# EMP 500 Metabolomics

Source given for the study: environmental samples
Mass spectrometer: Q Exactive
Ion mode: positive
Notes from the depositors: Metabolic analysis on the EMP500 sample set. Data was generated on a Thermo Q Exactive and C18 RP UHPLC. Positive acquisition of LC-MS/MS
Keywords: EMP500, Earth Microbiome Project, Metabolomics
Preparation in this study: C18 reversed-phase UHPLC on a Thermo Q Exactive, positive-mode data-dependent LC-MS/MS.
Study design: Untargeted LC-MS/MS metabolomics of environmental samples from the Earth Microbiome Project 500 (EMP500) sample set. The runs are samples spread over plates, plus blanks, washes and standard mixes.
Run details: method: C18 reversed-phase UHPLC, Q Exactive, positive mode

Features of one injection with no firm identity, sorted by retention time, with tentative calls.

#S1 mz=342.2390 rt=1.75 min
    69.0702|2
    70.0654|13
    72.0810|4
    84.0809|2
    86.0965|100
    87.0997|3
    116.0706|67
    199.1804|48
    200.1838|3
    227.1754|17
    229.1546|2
[M+H]+ of C17H31N3O4; a weak lead is Ile-Ile-Pro, CCC(C)C(N)C(=O)NC(C(=O)N1CCCC1C(=O)O)C(C)CC or something close to it. Likely class: Carboxylic acids and derivatives. Confidence 0.53.
Possible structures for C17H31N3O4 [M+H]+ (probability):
25% Ile-Ile-Pro, CCC(C)C(N)C(=O)NC(C(=O)N1CCCC1C(=O)O)C(C)CC
8% Ile-Leu-Pro, CCC(C)C(N)C(=O)NC(CC(C)C)C(=O)N1CCCC1C(=O)O
5% Leu-Ile-Pro, CCC(C)C(NC(=O)C(N)CC(C)C)C(=O)N1CCCC1C(=O)O
5% Leu-Leu-Pro, CC(C)CC(N)C(=O)NC(CC(C)C)C(=O)N1CCCC1C(=O)O
57% none of these
Peaks:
227.1754 C12H23N2O2+
199.1804 C11H23N2O+
116.0706 C5H10NO2+
86.0965 C5H12N+
70.0654 C4H8N+

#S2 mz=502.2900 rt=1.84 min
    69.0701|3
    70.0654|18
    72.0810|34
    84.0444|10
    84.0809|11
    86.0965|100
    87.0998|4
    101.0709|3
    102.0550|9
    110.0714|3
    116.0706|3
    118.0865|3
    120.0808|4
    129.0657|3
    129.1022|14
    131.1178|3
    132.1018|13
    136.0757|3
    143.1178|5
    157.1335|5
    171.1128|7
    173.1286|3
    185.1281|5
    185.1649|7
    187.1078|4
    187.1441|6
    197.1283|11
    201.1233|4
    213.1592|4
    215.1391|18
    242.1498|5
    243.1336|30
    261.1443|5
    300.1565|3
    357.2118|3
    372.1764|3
Ion formula probably C22H40N5O8+. Confidence 0.68.
Peaks:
261.1443 C11H21N2O5+
243.1336 C11H19N2O4+
242.1498 C11H20N3O3+
215.1391 C10H19N2O3+
201.1233 C9H17N2O3+
197.1283 C10H17N2O2+
187.1441 C9H19N2O2+
185.1649 C10H21N2O+
185.1281 C9H17N2O2+
171.1128 C8H15N2O2+
157.1335 C8H17N2O+
143.1178 C7H15N2O+
132.1018 C6H14NO2+
129.1022 C6H13N2O+
102.0550 C4H8NO2+
86.0965 C5H12N+
84.0809 C5H10N+
84.0444 C4H6NO+
72.0810 C4H10N+
70.0654 C4H8N+

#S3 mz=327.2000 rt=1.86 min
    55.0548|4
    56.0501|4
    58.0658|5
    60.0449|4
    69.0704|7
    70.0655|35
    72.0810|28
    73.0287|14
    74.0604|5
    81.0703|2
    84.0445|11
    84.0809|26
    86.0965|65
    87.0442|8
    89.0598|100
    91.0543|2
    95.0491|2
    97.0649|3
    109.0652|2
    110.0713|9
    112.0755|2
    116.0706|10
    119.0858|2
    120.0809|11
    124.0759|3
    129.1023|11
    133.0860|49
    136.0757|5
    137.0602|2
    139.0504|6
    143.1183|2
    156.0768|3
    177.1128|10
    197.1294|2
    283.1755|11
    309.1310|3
Fragments with one fitting formula: 120.0809 C8H10N+, 116.0706 C5H10NO2+, 89.0598 C4H9O2+, 87.0442 C4H7O2+, 86.0965 C5H12N+, 84.0809 C5H10N+, 84.0445 C4H6NO+, 74.0604 C3H8NO+, 73.0287 C3H5O2+, 72.0810 C4H10N+, 70.0655 C4H8N+, 69.0704 C5H9+. Possible markers: 89.0598 (polyethylene glycol unit), 86.0965 (leucine or isoleucine immonium), 84.0809 (lysine or pipecolate immonium).

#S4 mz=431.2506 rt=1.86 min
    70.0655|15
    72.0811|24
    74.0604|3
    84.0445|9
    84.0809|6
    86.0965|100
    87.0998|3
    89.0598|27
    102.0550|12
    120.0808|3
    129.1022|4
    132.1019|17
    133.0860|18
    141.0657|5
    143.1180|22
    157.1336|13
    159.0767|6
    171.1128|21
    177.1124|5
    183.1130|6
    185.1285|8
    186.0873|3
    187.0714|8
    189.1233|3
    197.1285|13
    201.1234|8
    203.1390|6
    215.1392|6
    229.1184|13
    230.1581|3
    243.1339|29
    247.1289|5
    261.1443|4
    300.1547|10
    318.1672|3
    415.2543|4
Ion C19H35N4O7+, likely [M+H]+ of C19H34N4O7; structure open. A better scan would help confirm this. Confidence 0.85.
Peaks:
300.1547 C13H22N3O5+
261.1443 C11H21N2O5+
247.1289 C10H19N2O5+
243.1339 C11H19N2O4+
229.1184 C10H17N2O4+
215.1392 C10H19N2O3+
203.1390 C9H19N2O3+
201.1234 C9H17N2O3+
197.1285 C10H17N2O2+
187.0714 C7H11N2O4+
185.1285 C9H17N2O2+
183.1130 C9H15N2O2+
171.1128 C8H15N2O2+
159.0767 C6H11N2O3+
157.1336 C8H17N2O+
143.1180 C7H15N2O+
141.0657 C6H9N2O2+
133.0860 C6H13O3+
132.1019 C6H14NO2+
129.1022 C6H13N2O+
102.0550 C4H8NO2+
89.0598 C4H9O2+
86.0965 C5H12N+
84.0809 C5H10N+
84.0445 C4H6NO+
72.0811 C4H10N+
70.0655 C4H8N+

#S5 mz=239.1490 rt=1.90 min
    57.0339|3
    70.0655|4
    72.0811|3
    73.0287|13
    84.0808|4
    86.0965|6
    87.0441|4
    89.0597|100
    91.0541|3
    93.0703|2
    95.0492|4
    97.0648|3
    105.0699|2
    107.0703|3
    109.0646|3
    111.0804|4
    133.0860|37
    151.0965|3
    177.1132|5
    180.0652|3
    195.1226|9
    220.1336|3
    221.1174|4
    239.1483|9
[M+H]+ of C10H22O6, probably pentaethylene glycol, OCCOCCOCCOCCOCCO. Likely class: Organooxygen compounds. Confidence 0.84.
Possible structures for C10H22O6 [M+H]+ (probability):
84% pentaethylene glycol, OCCOCCOCCOCCOCCO
16% none of these
Peaks:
239.1483 C10H23O6+ (precursor)
195.1226 C8H19O5+ loss of C2H4O
177.1132 C8H17O4+ loss of C2H6O2
133.0860 C6H13O3+
111.0804 C7H11O+
89.0597 C4H9O2+
73.0287 C3H5O2+

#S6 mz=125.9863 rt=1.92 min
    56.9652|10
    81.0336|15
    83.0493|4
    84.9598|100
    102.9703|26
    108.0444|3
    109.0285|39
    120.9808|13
Probably not a sample metabolite as such: calcium adduct ion, CaC3H4NO2+. Confidence 0.65.

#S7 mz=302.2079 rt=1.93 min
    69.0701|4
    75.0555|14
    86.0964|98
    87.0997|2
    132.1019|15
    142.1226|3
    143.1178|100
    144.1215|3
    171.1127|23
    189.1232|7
[M+H]+ of C14H27N3O4; a weak lead is Gly-Leu-Ile, CCC(C)C(NC(=O)C(CC(C)C)NC(=O)CN)C(=O)O or something close to it. Confidence 0.50.
Possible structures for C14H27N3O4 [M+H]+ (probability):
17% Gly-Ile-Ile, CCC(C)C(NC(=O)C(NC(=O)CN)C(C)CC)C(=O)O
5% Gly-Leu-Ile, CCC(C)C(NC(=O)C(CC(C)C)NC(=O)CN)C(=O)O
4% Gly-Ile-Leu, CCC(C)C(NC(=O)CN)C(=O)NC(CC(C)C)C(=O)O
74% none of these
Peaks:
189.1232 C8H17N2O3+
171.1127 C8H15N2O2+
143.1178 C7H15N2O+
132.1019 C6H14NO2+
86.0964 C5H12N+
75.0555 C2H7N2O+
69.0701 C5H9+

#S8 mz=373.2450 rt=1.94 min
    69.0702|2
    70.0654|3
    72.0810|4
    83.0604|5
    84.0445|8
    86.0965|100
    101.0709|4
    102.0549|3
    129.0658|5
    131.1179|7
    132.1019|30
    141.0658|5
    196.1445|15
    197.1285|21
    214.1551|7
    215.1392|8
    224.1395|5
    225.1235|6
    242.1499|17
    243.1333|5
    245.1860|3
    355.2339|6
[M+H]+ of C17H32N4O5; a weak lead is Gln-Leu-Ile, CCC(C)C(NC(=O)C(CC(C)C)NC(=O)C(N)CCC(N)=O)C(=O)O or something close to it. Likely class: Carboxylic acids and derivatives. Confidence 0.51.
Peaks:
355.2339 C17H31N4O4+ loss of H2O
243.1333 C11H19N2O4+
242.1499 C11H20N3O3+
225.1235 C11H17N2O3+
224.1395 C11H18N3O2+
215.1392 C10H19N2O3+
214.1551 C10H20N3O2+
197.1285 C10H17N2O2+
196.1445 C10H18N3O+
141.0658 C6H9N2O2+
132.1019 C6H14NO2+
131.1179 C6H15N2O+
129.0658 C5H9N2O2+
86.0965 C5H12N+
84.0445 C4H6NO+
83.0604 C4H7N2+
72.0810 C4H10N+

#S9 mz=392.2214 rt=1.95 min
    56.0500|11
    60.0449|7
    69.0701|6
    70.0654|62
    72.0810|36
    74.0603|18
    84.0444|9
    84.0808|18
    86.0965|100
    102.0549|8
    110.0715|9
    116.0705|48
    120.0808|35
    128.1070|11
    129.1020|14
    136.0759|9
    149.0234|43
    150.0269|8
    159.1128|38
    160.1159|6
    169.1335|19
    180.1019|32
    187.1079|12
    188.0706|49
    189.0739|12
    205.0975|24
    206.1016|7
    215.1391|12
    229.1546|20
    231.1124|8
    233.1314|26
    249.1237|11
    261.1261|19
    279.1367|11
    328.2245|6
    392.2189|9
Ion C17H34N3O5S+, likely [M+H]+ of C17H33N3O5S; structure open. A better scan would help confirm this. Confidence 0.73.
Peaks:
392.2189 C17H34N3O5S+ (precursor)
328.2245 C16H30N3O4+ loss of CH4OS
279.1367 C11H23N2O4S+
261.1261 C11H21N2O3S+
233.1314 C10H21N2O2S+
229.1546 C11H21N2O3+
215.1391 C10H19N2O3+
205.0975 C11H13N2O2+
188.0706 C11H10NO2+
187.1079 C8H15N2O3+
180.1019 C10H14NO2+
169.1335 C9H17N2O+
159.1128 C7H15N2O2+
149.0234 C8H5O3+
136.0759 C8H10NO+
129.1020 C6H13N2O+
128.1070 C7H14NO+
120.0808 C8H10N+
116.0705 C5H10NO2+
110.0715 C5H8N3+
102.0549 C4H8NO2+
86.0965 C5H12N+
84.0808 C5H10N+
84.0444 C4H6NO+
74.0603 C3H8NO+
72.0810 C4H10N+
70.0654 C4H8N+
69.0701 C5H9+
60.0449 C2H6NO+
56.0500 C3H6N+

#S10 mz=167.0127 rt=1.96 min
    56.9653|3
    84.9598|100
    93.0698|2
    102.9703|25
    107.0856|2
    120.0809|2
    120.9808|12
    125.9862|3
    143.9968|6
Reads as inorganic or metal-containing ion. Confidence 0.80.

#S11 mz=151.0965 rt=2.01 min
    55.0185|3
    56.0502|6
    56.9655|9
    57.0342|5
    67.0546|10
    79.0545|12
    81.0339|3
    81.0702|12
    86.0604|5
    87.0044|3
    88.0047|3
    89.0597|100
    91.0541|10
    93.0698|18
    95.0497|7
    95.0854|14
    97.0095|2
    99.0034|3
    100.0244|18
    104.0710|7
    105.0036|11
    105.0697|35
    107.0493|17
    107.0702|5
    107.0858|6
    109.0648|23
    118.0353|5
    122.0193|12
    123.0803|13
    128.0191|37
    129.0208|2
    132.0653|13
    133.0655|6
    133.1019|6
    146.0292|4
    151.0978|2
Ion C6H15O4+, likely [M+H]+ of C6H14O4; structure open. Some main peaks are unassigned, so the spectrum may be mixed.

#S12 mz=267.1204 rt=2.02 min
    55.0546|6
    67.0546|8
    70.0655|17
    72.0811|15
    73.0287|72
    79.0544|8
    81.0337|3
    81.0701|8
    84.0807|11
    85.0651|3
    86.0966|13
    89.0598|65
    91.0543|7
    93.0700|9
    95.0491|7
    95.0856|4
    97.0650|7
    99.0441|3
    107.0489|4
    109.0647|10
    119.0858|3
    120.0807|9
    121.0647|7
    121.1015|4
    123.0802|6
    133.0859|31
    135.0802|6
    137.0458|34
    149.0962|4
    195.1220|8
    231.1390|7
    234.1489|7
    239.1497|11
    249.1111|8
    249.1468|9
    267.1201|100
Precursor loses H2O to 249.1111. Fragments with one fitting formula: 120.0807 C8H10N+, 97.0650 C6H9O+, 95.0856 C7H11+, 93.0700 C7H9+, 91.0543 C7H7+, 89.0598 C4H9O2+, 86.0966 C5H12N+, 84.0807 C5H10N+, 81.0701 C6H9+, 79.0544 C6H7+, 73.0287 C3H5O2+, 72.0811 C4H10N+, 70.0655 C4H8N+, 67.0546 C5H7+, 55.0546 C4H7+. Possible markers: 89.0598 (polyethylene glycol unit), 86.0966 (leucine or isoleucine immonium), 84.0807 (lysine or pipecolate immonium).

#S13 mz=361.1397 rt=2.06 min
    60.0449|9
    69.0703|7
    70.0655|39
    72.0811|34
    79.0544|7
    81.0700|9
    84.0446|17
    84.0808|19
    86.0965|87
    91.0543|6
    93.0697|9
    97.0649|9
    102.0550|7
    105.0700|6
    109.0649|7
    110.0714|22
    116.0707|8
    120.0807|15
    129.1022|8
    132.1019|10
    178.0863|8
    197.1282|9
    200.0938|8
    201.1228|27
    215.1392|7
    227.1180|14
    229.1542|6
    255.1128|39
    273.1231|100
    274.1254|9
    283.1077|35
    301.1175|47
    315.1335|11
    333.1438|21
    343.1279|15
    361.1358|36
Precursor loses CO to 333.1438, CH2O2 to 315.1335. Formula candidates: C18H21N2O6+ 0.78. The first would be C18H20N2O6 as [M+H]+. Assuming C18H21N2O6+: main product ions: 343.1279 C18H19N2O5+, 333.1438 C17H21N2O5+, 315.1335 C17H19N2O4+, 301.1175 C16H17N2O4+, 283.1077 C16H15N2O3+, 273.1231 C15H17N2O3+, 255.1128 C15H15N2O2+, 227.1180 C14H15N2O+, 197.1282 C10H17N2O2+, 178.0863 C10H12NO2+, 132.1019 C6H14NO2+, 129.1022 C6H13N2O+, 120.0807 C8H10N+, 116.0707 C5H10NO2+, 109.0649 C7H9O+, 105.0700 C8H9+, 102.0550 C4H8NO2+, 97.0649 C6H9O+, 93.0697 C7H9+, 91.0543 C7H7+, 86.0965 C5H12N+, 84.0808 C5H10N+, 84.0446 C4H6NO+, 81.0700 C6H9+, 79.0544 C6H7+, 72.0811 C4H10N+, 70.0655 C4H8N+, 69.0703 C5H9+, 60.0449 C2H6NO+.

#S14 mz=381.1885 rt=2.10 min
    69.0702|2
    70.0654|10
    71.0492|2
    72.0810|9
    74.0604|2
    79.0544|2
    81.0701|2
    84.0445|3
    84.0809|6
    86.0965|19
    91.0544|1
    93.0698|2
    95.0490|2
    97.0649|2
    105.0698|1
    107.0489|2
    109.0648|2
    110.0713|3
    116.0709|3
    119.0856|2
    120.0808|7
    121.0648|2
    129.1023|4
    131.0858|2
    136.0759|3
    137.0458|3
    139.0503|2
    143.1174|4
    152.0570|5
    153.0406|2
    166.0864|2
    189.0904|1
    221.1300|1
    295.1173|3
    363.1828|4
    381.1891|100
Fragments with one fitting formula: 136.0759 C8H10NO+, 131.0858 C10H11+, 120.0808 C8H10N+, 119.0856 C9H11+, 116.0709 C5H10NO2+, 105.0698 C8H9+, 97.0649 C6H9O+, 93.0698 C7H9+, 91.0544 C7H7+, 86.0965 C5H12N+, 84.0809 C5H10N+, 84.0445 C4H6NO+, 81.0701 C6H9+, 79.0544 C6H7+, 74.0604 C3H8NO+, 72.0810 C4H10N+, 70.0654 C4H8N+, 69.0702 C5H9+. Possible markers: 136.0759 (tyrosine immonium), 120.0808 (phenylalanine immonium), 86.0965 (leucine or isoleucine immonium).

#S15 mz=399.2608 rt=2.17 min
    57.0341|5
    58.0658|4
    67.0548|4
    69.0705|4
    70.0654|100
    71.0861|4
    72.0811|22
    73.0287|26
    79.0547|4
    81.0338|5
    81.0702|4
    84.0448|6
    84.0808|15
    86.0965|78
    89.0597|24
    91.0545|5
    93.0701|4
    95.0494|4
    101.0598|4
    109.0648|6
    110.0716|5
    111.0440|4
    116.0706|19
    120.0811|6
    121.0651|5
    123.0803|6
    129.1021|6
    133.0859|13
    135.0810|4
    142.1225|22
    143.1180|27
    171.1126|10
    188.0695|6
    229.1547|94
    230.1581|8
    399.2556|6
Ion C19H35N4O5+, likely [M+H]+ of C19H34N4O5; structure open. A better scan would help confirm this. Confidence 0.82.
Possible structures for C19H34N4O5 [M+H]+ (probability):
6% CCC(C)C(NC(=O)CN)C(=O)NC(C(=O)N1CCCC1C(=O)O)C(C)CC (in silico)
5% CCC(C)C(NC(=O)CN)C(=O)NC(CC(C)C)C(=O)N1CCCC1C(=O)O (in silico)
89% none of these
Peaks:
399.2556 C19H35N4O5+ (precursor)
229.1547 C11H21N2O3+
171.1126 C8H15N2O2+
143.1180 C7H15N2O+
142.1225 C8H16NO+
129.1021 C6H13N2O+
123.0803 C8H11O+
121.0651 C8H9O+
120.0811 C8H10N+
116.0706 C5H10NO2+
110.0716 C5H8N3+
109.0648 C7H9O+
95.0494 C6H7O+
93.0701 C7H9+
91.0545 C7H7+
86.0965 C5H12N+
84.0808 C5H10N+
84.0448 C4H6NO+
81.0702 C6H9+
81.0338 C5H5O+
73.0287 C3H5O2+
72.0811 C4H10N+
71.0861 C5H11+
70.0654 C4H8N+
69.0705 C5H9+
58.0658 C3H8N+
57.0341 C3H5O+

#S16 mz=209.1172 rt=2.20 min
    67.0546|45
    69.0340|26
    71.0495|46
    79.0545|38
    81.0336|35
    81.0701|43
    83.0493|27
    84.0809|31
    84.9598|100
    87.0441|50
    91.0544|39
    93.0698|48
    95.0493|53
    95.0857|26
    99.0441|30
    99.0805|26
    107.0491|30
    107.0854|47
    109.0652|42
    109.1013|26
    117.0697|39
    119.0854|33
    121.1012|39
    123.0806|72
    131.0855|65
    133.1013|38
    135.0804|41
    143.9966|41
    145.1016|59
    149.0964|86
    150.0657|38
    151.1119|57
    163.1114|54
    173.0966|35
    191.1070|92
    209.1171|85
Precursor loses H2O to 191.1070, CH2O2 to 163.1114, C2H4O2 to 149.0964, CH2O2 + H2O to 145.1016. Fragments with one fitting formula: 151.1119 C10H15O+, 149.0964 C10H13O+, 145.1016 C11H13+, 133.1013 C10H13+, 131.0855 C10H11+, 119.0854 C9H11+, 117.0697 C9H9+, 109.1013 C8H13+, 109.0652 C7H9O+, 107.0854 C8H11+, 95.0857 C7H11+, 93.0698 C7H9+, 91.0544 C7H7+, 87.0441 C4H7O2+, 84.0809 C5H10N+, 83.0493 C5H7O+, 81.0701 C6H9+, 79.0545 C6H7+, 71.0495 C4H7O+, 69.0340 C4H5O+, 67.0546 C5H7+. Possible markers: 91.0544 (benzyl or tropylium), 84.0809 (lysine or pipecolate immonium).
